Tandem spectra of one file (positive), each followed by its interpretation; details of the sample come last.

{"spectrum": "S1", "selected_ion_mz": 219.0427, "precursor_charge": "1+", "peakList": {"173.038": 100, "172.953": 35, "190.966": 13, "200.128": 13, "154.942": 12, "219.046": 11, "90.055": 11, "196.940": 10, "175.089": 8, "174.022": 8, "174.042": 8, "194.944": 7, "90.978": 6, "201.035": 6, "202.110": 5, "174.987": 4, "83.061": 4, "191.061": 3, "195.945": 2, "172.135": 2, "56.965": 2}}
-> Neutral losses: CH2O2 to 173.038. Tentative composition C7H11N2O4S+. Observed at 0.6 min.
Ranked candidates for C7H10N2O4S [M+H]+: 0.45 2-[(2-oxo-1,3-thiazolidine-4-carbonyl)amino]propanoic acid, CC(NC(=O)C1CSC(=O)N1)C(=O)O; 0.55 other

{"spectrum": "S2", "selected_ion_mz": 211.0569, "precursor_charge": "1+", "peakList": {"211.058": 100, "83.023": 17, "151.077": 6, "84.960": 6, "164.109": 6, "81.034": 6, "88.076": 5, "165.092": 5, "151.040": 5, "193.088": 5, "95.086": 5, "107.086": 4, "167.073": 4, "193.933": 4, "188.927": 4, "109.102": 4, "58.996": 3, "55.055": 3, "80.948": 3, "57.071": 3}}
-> By mass alone: 81.034 C5H5O+, 57.071 C4H9+, 55.055 C4H7+. Formula: undetermined. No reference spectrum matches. Observed at 0.8 min.

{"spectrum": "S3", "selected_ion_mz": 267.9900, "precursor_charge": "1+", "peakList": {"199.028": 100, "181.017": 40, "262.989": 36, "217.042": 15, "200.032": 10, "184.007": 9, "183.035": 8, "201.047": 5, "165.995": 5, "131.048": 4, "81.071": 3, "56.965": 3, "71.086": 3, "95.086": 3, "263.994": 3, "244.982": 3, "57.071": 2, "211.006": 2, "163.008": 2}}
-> Likely iron adduct ion: FeC10H9N2O2Na+. Observed at 1.9 min.

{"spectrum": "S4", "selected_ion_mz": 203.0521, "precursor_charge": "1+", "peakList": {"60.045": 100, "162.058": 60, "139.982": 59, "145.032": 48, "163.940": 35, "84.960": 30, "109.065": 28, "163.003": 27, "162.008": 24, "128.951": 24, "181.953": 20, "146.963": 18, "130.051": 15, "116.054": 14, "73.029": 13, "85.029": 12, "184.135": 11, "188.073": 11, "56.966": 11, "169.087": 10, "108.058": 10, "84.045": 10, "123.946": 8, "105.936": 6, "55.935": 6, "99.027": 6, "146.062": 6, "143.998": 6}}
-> By mass alone: 73.029 C3H5O2+. Formula: undetermined. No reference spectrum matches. Observed at 2.0 min.

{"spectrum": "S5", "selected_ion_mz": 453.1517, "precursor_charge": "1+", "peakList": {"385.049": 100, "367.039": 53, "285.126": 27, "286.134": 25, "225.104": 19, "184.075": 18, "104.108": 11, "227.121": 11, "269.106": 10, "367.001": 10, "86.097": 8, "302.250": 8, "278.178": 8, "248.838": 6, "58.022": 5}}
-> By mass alone: 104.108 C5H14NO+, 86.097 C5H12N+. Formula: undetermined. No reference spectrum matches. Observed at 3.0 min.

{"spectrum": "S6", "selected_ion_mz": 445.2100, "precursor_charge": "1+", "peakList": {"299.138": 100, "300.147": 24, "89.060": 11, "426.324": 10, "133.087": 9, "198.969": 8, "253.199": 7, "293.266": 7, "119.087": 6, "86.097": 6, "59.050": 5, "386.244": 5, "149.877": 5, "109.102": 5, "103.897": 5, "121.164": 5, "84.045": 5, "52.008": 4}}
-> By mass alone: 89.060 C4H9O2+, 86.097 C5H12N+, 59.050 C3H7O+. Formula: undetermined. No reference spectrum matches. Observed at 3.2 min.

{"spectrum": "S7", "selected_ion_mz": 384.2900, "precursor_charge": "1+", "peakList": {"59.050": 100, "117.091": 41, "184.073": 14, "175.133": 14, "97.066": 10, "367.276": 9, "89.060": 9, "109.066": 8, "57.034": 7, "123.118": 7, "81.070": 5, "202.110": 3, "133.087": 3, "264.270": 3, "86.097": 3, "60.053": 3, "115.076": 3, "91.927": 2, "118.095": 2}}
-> By mass alone: 97.066 C6H9O+, 89.060 C4H9O2+, 59.050 C3H7O+, 57.034 C3H5O+. Ranked ion formulas (unconfirmed): C25H38NO2+ 0.74. Top candidate: [M+H]+ of C25H37NO2. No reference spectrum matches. Observed at 3.3 min.

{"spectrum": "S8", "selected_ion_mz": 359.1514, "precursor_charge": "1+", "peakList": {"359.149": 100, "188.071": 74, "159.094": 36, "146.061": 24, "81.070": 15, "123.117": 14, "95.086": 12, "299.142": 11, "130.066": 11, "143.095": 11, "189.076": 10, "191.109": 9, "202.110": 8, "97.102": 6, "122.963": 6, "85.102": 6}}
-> By mass alone: 123.117 C9H15+, 97.102 C7H13+, 95.086 C7H11+, 85.102 C6H13+, 81.070 C6H9+. Formula: undetermined. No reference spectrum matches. Observed at 3.3 min.

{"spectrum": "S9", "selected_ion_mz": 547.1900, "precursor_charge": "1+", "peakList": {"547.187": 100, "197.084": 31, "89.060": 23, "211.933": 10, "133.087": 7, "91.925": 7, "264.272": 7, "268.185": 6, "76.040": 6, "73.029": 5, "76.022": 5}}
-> By mass alone: 133.087 C6H13O3+, 89.060 C4H9O2+, 76.040 C2H6NO2+, 73.029 C3H5O2+. Often a marker: 133.087 (polyethylene glycol unit), 89.060 (polyethylene glycol unit); isomers are possible. Formula: undetermined. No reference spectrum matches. Observed at 3.4 min.

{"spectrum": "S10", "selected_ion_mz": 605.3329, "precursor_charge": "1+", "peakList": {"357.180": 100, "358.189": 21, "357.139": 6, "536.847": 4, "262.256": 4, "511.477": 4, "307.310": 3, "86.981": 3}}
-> Likely formula C34H44N4O6 ([M+H]+, ion C34H45N4O6+). A better scan would help confirm this. Observed at 3.4 min.
Ranked candidates for C34H44N4O6 [M+H]+: 0.10 C=CC1=C(C)C(Cc2[nH]c(CC3N=C(CC4NC(=O)C(C)C4=CC)C(C)=C3CCC(=O)O)c(CCC(=O)OC)c2C)NC1=O; 0.90 other

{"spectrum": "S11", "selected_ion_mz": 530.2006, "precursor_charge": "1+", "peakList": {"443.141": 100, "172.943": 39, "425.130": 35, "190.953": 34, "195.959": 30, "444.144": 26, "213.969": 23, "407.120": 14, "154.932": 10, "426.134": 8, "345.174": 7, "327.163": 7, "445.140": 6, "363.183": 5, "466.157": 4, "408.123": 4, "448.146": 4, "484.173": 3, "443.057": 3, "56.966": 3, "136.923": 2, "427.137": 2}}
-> Tentative composition C25H33NNaO10+. This ion alone may not settle the call. Some main peaks are unassigned, so the spectrum may be mixed. Observed at 3.7 min.

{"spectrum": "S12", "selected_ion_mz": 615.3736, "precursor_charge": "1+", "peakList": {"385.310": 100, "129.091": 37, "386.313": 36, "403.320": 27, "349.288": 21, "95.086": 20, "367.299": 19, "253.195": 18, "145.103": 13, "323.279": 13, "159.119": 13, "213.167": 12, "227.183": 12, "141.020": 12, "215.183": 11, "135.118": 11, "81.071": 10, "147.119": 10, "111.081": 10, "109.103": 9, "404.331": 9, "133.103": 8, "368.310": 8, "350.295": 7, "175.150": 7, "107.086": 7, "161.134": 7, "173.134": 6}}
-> Likely formula C32H54O11 ([M+H]+, ion C32H55O11+). A better scan would help confirm this. Observed at 3.8 min.

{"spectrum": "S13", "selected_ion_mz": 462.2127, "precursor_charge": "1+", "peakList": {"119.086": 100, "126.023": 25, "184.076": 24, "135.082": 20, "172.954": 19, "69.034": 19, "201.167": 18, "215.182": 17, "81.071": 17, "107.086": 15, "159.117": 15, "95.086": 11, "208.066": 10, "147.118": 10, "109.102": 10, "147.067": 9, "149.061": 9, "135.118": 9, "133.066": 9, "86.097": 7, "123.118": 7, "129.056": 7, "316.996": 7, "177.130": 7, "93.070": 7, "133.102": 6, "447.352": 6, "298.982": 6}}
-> Composition C24H32NO8+; not identified further. A better scan would help confirm this. Observed at 4.0 min.

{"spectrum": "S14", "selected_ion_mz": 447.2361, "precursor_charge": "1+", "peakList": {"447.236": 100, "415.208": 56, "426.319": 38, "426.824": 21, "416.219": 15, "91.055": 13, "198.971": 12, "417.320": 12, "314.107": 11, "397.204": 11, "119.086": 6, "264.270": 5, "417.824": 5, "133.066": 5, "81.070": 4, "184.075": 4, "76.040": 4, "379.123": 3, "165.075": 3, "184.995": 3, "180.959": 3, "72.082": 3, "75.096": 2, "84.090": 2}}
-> Neutral losses: CH4O to 415.208. Tentative composition C23H36NaO7+. A better scan would help confirm this. Observed at 4.0 min.

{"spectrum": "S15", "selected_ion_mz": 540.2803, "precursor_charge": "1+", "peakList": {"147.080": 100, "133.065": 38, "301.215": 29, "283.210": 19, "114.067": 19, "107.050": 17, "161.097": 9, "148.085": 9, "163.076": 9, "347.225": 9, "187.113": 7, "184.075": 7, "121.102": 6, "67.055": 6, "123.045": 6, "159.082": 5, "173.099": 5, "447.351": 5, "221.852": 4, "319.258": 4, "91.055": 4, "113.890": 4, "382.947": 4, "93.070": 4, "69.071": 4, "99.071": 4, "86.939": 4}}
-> By mass alone: 123.045 C7H7O2+, 121.102 C9H13+, 107.050 C7H7O+, 67.055 C5H7+. Formula: undetermined. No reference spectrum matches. Observed at 4.3 min.

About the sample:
Source: Homo sapiens
Mass spectrometer: Q Exactive
Preparation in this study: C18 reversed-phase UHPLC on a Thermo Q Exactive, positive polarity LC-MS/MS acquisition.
Method: C18 RP-UHPLC, positive mode, Q Exactive
Material: blood plasma
Study: ONR HumanStudy
